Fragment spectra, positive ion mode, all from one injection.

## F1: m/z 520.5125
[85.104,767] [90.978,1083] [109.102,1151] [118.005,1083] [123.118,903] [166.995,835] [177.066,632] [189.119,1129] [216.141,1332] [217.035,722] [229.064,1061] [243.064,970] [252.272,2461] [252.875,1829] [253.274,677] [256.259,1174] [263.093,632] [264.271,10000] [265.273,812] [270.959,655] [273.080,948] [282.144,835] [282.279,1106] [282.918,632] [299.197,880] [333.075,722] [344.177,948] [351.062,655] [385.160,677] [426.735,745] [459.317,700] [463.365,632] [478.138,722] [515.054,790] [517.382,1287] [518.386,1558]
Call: The ion is C34H66NO2+. A better scan would help confirm this. Some main peaks are unassigned, so the spectrum may be mixed. Retention 6.9 min.

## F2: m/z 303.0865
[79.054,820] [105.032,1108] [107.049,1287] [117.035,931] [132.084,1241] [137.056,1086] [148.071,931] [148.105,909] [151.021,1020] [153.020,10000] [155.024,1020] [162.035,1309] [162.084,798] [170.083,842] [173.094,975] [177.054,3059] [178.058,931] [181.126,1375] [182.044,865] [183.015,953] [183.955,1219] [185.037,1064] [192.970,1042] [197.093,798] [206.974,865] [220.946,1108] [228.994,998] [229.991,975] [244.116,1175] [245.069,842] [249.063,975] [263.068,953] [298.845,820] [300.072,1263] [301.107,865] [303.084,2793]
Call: Ion formula probably C16H15O6+. Some main peaks are unassigned, so the spectrum may be mixed. Retention 3.0 min.

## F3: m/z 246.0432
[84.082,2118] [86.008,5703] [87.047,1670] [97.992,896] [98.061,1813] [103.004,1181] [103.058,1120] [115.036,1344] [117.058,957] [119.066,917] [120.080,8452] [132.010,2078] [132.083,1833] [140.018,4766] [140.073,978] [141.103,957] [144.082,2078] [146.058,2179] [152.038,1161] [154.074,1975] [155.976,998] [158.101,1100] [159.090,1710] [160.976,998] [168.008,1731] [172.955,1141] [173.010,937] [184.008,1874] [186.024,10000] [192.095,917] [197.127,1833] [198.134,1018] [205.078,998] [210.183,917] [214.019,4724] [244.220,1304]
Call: Ion formula probably C9H12NO5S+. A better scan would help confirm this. Retention 2.9 min.

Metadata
Organism: Treponema denticola
Instrument: maXis
Preparation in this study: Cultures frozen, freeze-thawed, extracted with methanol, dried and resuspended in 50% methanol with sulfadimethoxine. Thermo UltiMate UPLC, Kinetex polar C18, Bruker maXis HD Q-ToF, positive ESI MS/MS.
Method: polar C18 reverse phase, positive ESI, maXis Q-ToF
Time: 72 h anaerobic incubation
Material: bacterial culture
Strain: Treponema denticola AL_2
Extract: methanol
Medium: fecal culture medium with bile salts
Dataset: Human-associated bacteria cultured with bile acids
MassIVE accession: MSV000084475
